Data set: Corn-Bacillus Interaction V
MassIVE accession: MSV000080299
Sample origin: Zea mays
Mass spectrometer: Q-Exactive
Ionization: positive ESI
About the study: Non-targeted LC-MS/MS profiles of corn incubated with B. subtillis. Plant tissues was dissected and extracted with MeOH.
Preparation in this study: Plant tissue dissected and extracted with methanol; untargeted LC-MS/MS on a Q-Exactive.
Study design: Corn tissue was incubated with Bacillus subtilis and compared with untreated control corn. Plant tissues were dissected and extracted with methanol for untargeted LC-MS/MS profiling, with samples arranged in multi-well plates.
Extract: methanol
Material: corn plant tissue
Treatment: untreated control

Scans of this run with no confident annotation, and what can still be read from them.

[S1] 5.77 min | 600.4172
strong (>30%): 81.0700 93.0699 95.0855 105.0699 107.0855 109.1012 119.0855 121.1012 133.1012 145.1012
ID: Tentative formulas, best first: C36H59NO4P+ (score 0.23, explains 100%). Small ions: 145.1012 C11H13+, 133.1012 C10H13+, 121.1012 C9H13+, 119.0855 C9H11+, 109.1012 C8H13+, 107.0855 C8H11+, 105.0699 C8H9+, 95.0855 C7H11+, 93.0699 C7H9+, 81.0700 C6H9+.

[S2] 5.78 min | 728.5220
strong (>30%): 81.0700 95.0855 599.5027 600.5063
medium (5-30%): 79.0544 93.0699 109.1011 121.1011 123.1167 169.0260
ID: Likely CCCCCC=CCC=CCCCCCCCC(=O)OCC(COP(=O)(O)OC)OC(=O)CCCCCCCC=CCC=CCCCCC or a close isomer (C40H71O8P, [M+NH4]+). Confidence 0.72.
Possible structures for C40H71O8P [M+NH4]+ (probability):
CCCCCC=CCC=CCCCCCCCC(=O)OCC(COP(=O)(O)OC)OC(=O)CCCCCCCC=CCC=CCCCCC (0.72)
CCC=CCC=CCC=CCCCCCCCCCC(=O)OC(COC(=O)CCCCCCCC=CCCCCCC)COP(=O)(O)OC (0.03)
something else (0.25)
Peak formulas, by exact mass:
m/z 599.5027 C39H67O4+
m/z 169.0260 C4H10O5P+
m/z 123.1167 C9H15+
m/z 121.1011 C9H13+
m/z 109.1011 C8H13+
m/z 95.0855 C7H11+
m/z 93.0699 C7H9+
m/z 81.0700 C6H9+
m/z 79.0544 C6H7+

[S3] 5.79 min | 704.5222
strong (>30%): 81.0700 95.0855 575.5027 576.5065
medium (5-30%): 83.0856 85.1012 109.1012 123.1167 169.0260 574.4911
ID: Ion C38H75NO8P+, likely [M+NH4]+ of C38H71O8P; structure open. Likely class: Glycerophospholipids. Confidence 0.97.
Possible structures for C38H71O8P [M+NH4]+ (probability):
CCCCCC=CCC=CCCCCCCCC(=O)OC(COC(=O)CCCCCCCCCCCCCCC)COP(=O)(O)OC (0.30)
CCCCCC=CCC=CCCCCCCCC(=O)OCC(COP(=O)(O)OC)OC(=O)CCCCCCCCCCCCCCC (in silico) (0.04)
something else (0.66)
Peak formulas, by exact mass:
m/z 575.5027 C37H67O4+
m/z 169.0260 C4H10O5P+
m/z 123.1167 C9H15+
m/z 109.1012 C8H13+
m/z 95.0855 C7H11+
m/z 85.1012 C6H13+
m/z 83.0856 C6H11+
m/z 81.0700 C6H9+

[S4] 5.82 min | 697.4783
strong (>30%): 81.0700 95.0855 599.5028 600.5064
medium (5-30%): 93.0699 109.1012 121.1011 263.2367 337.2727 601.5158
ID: Tentatively the lipid PA 36:4 (C39H69O8P, [M+H]+). Confidence 0.57.
Peak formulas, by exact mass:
m/z 601.5158 C39H69O4+ (HO4P lost)
m/z 599.5028 C39H67O4+ (H3PO4 lost)
m/z 337.2727 C21H37O3+
m/z 263.2367 C18H31O+
m/z 121.1011 C9H13+
m/z 109.1012 C8H13+
m/z 95.0855 C7H11+
m/z 93.0699 C7H9+
m/z 81.0700 C6H9+

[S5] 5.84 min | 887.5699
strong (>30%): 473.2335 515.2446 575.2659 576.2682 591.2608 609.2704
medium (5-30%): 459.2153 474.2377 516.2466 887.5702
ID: Ion formula probably C55H75N4O6+. Confidence 0.68.
Peak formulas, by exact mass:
m/z 887.5702 C55H75N4O6+ precursor
m/z 609.2704 C35H37N4O6+
m/z 591.2608 C35H35N4O5+
m/z 575.2659 C35H35N4O4+
m/z 459.2153 C29H31O5+

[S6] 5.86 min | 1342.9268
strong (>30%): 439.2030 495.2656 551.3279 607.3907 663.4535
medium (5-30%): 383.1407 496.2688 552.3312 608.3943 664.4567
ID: The ion is C84H130NO8P2+. This ion alone may not settle the call. Much of the strong signal is not assigned to this ion.

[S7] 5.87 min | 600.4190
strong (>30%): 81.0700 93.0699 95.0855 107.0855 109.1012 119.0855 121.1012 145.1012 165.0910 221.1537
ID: Small ions: 145.1012 C11H13+, 121.1012 C9H13+, 119.0855 C9H11+, 109.1012 C8H13+, 107.0855 C8H11+, 95.0855 C7H11+, 93.0699 C7H9+, 81.0700 C6H9+.

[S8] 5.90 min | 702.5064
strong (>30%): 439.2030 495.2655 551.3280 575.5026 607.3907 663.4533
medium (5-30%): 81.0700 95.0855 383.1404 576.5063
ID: Ion formula probably C38H73NO8P+. Much of the strong signal is not assigned to this ion.

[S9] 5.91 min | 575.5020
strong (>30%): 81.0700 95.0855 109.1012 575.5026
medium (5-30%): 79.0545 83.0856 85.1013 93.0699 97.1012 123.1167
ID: Tentative formulas, best first: C37H67O4+ (score 0.85, explains 96%). Under C37H67O4+: assigned ions: 123.1167 C9H15+, 109.1012 C8H13+, 97.1012 C7H13+, 95.0855 C7H11+, 93.0699 C7H9+, 85.1013 C6H13+, 83.0856 C6H11+, 81.0700 C6H9+, 79.0545 C6H7+.

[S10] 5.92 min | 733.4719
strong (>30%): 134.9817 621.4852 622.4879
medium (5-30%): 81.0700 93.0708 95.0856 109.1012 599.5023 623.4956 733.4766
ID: Small ions: 109.1012 C8H13+, 95.0856 C7H11+, 81.0700 C6H9+.

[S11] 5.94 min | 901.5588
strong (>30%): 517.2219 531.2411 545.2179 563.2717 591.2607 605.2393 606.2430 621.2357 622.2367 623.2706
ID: Ion formula probably C44H87O14P2+. This ion alone may not settle the call. Much of the strong signal is not assigned to this ion.

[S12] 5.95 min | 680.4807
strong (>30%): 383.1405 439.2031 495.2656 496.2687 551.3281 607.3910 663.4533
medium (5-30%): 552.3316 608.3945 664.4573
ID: [M+NH4]+ of C42H63O4P, probably Tris(2,4-di-tert-butylphenyl)phosphate, CC(C)(C)c1ccc(OP(=O)(Oc2ccc(C(C)(C)C)cc2C(C)(C)C)Oc2ccc(C(C)(C)C)cc2C(C)(C)C)c(C(C)(C)C)c1. Likely class: Organic phosphoric acids and derivatives. Confidence 0.86.
Possible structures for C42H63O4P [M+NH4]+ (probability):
Tris(2,4-di-tert-butylphenyl)phosphate, CC(C)(C)c1ccc(OP(=O)(Oc2ccc(C(C)(C)C)cc2C(C)(C)C)Oc2ccc(C(C)(C)C)cc2C(C)(C)C)c(C(C)(C)C)c1 (0.86)
something else (0.14)
Peak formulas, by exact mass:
m/z 663.4533 C42H64O4P+ (NH3 lost)
m/z 607.3910 C38H56O4P+ (C4H11N lost)
m/z 551.3281 C34H48O4P+
m/z 495.2656 C30H40O4P+
m/z 439.2031 C26H32O4P+
m/z 383.1405 C22H24O4P+

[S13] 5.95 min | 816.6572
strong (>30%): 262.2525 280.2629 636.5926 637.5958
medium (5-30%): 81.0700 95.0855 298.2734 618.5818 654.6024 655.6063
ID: Ion C46H90NO10+, likely [M+H]+ of C46H89NO10; structure open. Confidence 0.85.
Peak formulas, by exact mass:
m/z 654.6024 C40H80NO5+
m/z 636.5926 C40H78NO4+
m/z 618.5818 C40H76NO3+
m/z 298.2734 C18H36NO2+
m/z 280.2629 C18H34NO+
m/z 262.2525 C18H32N+
m/z 95.0855 C7H11+
m/z 81.0700 C6H9+

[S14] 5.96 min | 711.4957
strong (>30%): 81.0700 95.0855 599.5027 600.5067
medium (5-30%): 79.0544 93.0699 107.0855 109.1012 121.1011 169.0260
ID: [M+H]+ of C40H71O8P; a weak lead is CCCCCC=CCC=CCCCCCCCC(=O)OCC(COP(=O)(O)OC)OC(=O)CCCCCCCC=CCC=CCCCCC or something close to it. Likely class: Glycerophospholipids. Confidence 0.55.
Possible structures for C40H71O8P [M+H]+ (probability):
CCCCCC=CCC=CCCCCCCCC(=O)OCC(COP(=O)(O)OC)OC(=O)CCCCCCCC=CCC=CCCCCC (0.55)
something else (0.45)
Peak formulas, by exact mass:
m/z 599.5027 C39H67O4+
m/z 169.0260 C4H10O5P+
m/z 121.1011 C9H13+
m/z 109.1012 C8H13+
m/z 107.0855 C8H11+
m/z 95.0855 C7H11+
m/z 93.0699 C7H9+
m/z 81.0700 C6H9+
m/z 79.0544 C6H7+

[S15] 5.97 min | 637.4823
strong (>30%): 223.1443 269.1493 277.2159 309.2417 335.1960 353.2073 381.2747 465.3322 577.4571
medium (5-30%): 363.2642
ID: Unknown.

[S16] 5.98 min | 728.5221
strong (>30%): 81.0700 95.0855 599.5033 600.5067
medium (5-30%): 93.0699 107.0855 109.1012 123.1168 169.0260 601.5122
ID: Likely CCCCCC=CCC=CCCCCCCCC(=O)OCC(COP(=O)(O)OC)OC(=O)CCCCCCCC=CCC=CCCCCC or a close isomer (C40H71O8P, [M+NH4]+). Confidence 0.72.
Possible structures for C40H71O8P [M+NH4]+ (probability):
CCCCCC=CCC=CCCCCCCCC(=O)OCC(COP(=O)(O)OC)OC(=O)CCCCCCCC=CCC=CCCCCC (0.72)
CCC=CCC=CCC=CCCCCCCCCCC(=O)OC(COC(=O)CCCCCCCC=CCCCCCC)COP(=O)(O)OC (0.03)
something else (0.25)
Peak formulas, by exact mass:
m/z 599.5033 C39H67O4+
m/z 169.0260 C4H10O5P+
m/z 123.1168 C9H15+
m/z 109.1012 C8H13+
m/z 107.0855 C8H11+
m/z 95.0855 C7H11+
m/z 93.0699 C7H9+
m/z 81.0700 C6H9+

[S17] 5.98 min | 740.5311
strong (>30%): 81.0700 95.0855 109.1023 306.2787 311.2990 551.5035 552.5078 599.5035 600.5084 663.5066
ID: Small ions: 95.0855 C7H11+, 81.0700 C6H9+.

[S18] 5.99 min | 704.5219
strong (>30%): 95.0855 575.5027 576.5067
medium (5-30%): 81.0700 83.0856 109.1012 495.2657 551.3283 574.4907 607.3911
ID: Ion C38H75NO8P+, likely [M+NH4]+ of C38H71O8P; structure open. Likely class: Glycerophospholipids. Confidence 0.95.
Possible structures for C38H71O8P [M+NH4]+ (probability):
CCCCCC=CCC=CCCCCCCCC(=O)OC(COC(=O)CCCCCCCCCCCCCCC)COP(=O)(O)OC (0.30)
CCCCCC=CCC=CCCCCCCCC(=O)OCC(COP(=O)(O)OC)OC(=O)CCCCCCCCCCCCCCC (in silico) (0.04)
something else (0.66)
Peak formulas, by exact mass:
m/z 575.5027 C37H67O4+
m/z 109.1012 C8H13+
m/z 95.0855 C7H11+
m/z 83.0856 C6H11+
m/z 81.0700 C6H9+

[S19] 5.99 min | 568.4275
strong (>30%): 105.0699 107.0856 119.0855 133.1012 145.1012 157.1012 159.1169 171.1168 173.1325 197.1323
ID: Tentative formulas, best first: C36H59NO2P+ (score 0.13, explains 100%). Small ions: 173.1325 C13H17+, 171.1168 C13H15+, 159.1169 C12H15+, 157.1012 C12H13+, 145.1012 C11H13+, 133.1012 C10H13+, 119.0855 C9H11+, 107.0856 C8H11+, 105.0699 C8H9+.

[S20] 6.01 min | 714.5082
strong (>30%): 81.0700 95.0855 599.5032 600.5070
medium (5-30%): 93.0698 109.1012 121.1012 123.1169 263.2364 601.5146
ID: Ion formula probably C39H73NO8P+. Confidence 0.83.
Peak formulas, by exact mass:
m/z 263.2364 C18H31O+
m/z 123.1169 C9H15+
m/z 121.1012 C9H13+
m/z 109.1012 C8H13+
m/z 95.0855 C7H11+
m/z 93.0698 C7H9+
m/z 81.0700 C6H9+

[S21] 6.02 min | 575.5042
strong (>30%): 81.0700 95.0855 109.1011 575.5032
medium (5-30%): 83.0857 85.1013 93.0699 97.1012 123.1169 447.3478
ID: Tentative formulas, best first: C37H67O4+ (score 0.70, explains 86%). Under C37H67O4+: fragments: 447.3478 C28H47O4+, 123.1169 C9H15+, 109.1011 C8H13+, 97.1012 C7H13+, 95.0855 C7H11+, 93.0699 C7H9+, 85.1013 C6H13+, 83.0857 C6H11+, 81.0700 C6H9+.

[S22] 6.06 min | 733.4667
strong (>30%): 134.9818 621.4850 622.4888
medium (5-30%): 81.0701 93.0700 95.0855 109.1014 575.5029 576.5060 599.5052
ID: Small ions: 109.1014 C8H13+, 95.0855 C7H11+, 93.0700 C7H9+, 81.0701 C6H9+.

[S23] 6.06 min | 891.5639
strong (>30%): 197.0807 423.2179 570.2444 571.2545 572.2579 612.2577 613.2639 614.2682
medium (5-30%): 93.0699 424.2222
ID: Small ions: 93.0699 C7H9+.

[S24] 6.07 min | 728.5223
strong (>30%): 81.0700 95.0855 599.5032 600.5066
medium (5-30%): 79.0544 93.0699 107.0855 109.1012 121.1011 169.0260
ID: Ion formula probably C40H75NO8P+. Confidence 0.79.
Peak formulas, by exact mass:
m/z 599.5032 C39H67O4+
m/z 169.0260 C4H10O5P+
m/z 121.1011 C9H13+
m/z 109.1012 C8H13+
m/z 107.0855 C8H11+
m/z 95.0855 C7H11+
m/z 93.0699 C7H9+
m/z 81.0700 C6H9+
m/z 79.0544 C6H7+

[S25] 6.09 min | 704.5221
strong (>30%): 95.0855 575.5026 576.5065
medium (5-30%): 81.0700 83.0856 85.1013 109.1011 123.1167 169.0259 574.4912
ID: [M+NH4]+ of C38H71O8P; a weak lead is CCCCC=CCC=CCCCCCCCC(=O)OC(COC(=O)CCCCCCCCCCCCCCCC)COP(=O)(O)OC or something close to it. Likely class: Glycerophospholipids. Confidence 0.52.
Possible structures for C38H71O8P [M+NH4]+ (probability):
CCCCCC=CCC=CCCCCCCCC(=O)OC(COC(=O)CCCCCCCCCCCCCCC)COP(=O)(O)OC (0.30)
CCCCC=CCC=CCCCCCCCC(=O)OC(COC(=O)CCCCCCCCCCCCCCCC)COP(=O)(O)OC (0.04)
something else (0.66)
Peak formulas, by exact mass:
m/z 575.5026 C37H67O4+
m/z 169.0259 C4H10O5P+
m/z 123.1167 C9H15+
m/z 109.1011 C8H13+
m/z 95.0855 C7H11+
m/z 85.1013 C6H13+
m/z 83.0856 C6H11+
m/z 81.0700 C6H9+

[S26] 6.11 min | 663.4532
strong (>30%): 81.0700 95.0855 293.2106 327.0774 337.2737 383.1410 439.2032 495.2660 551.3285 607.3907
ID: The ion is C42H64O4P+. Confidence 0.94.
Peak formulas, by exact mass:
m/z 607.3907 C38H56O4P+ (C4H8 lost)
m/z 551.3285 C34H48O4P+
m/z 495.2660 C30H40O4P+
m/z 439.2032 C26H32O4P+
m/z 383.1410 C22H24O4P+
m/z 327.0774 C18H16O4P+
m/z 95.0855 C7H11+
m/z 81.0700 C6H9+

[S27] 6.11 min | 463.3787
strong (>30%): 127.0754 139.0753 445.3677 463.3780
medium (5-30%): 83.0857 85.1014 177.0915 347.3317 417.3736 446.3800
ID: Ion C29H51O4+, likely [M+H]+ of C29H50O4; structure open. Confidence 0.88.
Possible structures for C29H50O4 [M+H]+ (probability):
Alpha-Tocospiro A, CC(=O)C1(O)C(C)=C(C)C(=O)C12CCC(C)(CCCC(C)CCCC(C)CCCC(C)C)O2 (0.15)
CC(=O)C12OC(C)(CCCC(C)CCCC(C)CCCC(C)C)CCC1(O)C(=O)C(C)=C2C (0.09)
CC1=C(CCC(C)(O)CCCC(C)CCCC(C)CCCC(C)C)C(=O)C2(C)OC2(C)C1=O (0.05)
CC1=C(C)C(=O)C2(C)OC(C)(CCCC(C)CCCC(C)CCCC(C)C)CCC2(O)C1=O (0.04)
CC1=C(C)C(=O)C2(CCC(C)(O)CCCC(C)CCCC(C)CCCC(C)C)OC2(C)C1=O (0.04)
something else (0.63)
Peak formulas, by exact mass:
m/z 463.3780 C29H51O4+ precursor
m/z 445.3677 C29H49O3+ (H2O lost)
m/z 417.3736 C28H49O2+ (CH2O2 lost)
m/z 347.3317 C24H43O+
m/z 177.0915 C11H13O2+
m/z 139.0753 C8H11O2+
m/z 127.0754 C7H11O2+
m/z 85.1014 C6H13+
m/z 83.0857 C6H11+

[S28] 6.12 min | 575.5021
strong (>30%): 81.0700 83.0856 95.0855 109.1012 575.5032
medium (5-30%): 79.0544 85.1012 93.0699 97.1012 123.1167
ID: Tentative formulas, best first: C37H67O4+ (score 0.80, explains 91%). Under C37H67O4+: assigned ions: 123.1167 C9H15+, 109.1012 C8H13+, 97.1012 C7H13+, 95.0855 C7H11+, 93.0699 C7H9+, 85.1012 C6H13+, 83.0856 C6H11+, 81.0700 C6H9+, 79.0544 C6H7+.

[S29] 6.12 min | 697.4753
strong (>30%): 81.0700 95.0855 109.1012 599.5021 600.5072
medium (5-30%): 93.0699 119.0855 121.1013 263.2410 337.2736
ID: Tentatively the lipid PA 36:4 (C39H69O8P, [M+H]+). Confidence 0.57.
Peak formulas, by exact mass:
m/z 599.5021 C39H67O4+ (H3PO4 lost)
m/z 337.2736 C21H37O3+
m/z 121.1013 C9H13+
m/z 119.0855 C9H11+
m/z 109.1012 C8H13+
m/z 95.0855 C7H11+
m/z 93.0699 C7H9+
m/z 81.0700 C6H9+

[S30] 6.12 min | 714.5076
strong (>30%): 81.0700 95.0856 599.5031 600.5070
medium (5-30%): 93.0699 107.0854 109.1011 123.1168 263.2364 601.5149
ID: Ion formula probably C39H73NO8P+. Confidence 0.83.
Peak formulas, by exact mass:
m/z 263.2364 C18H31O+
m/z 123.1168 C9H15+
m/z 109.1011 C8H13+
m/z 107.0854 C8H11+
m/z 95.0856 C7H11+
m/z 93.0699 C7H9+
m/z 81.0700 C6H9+
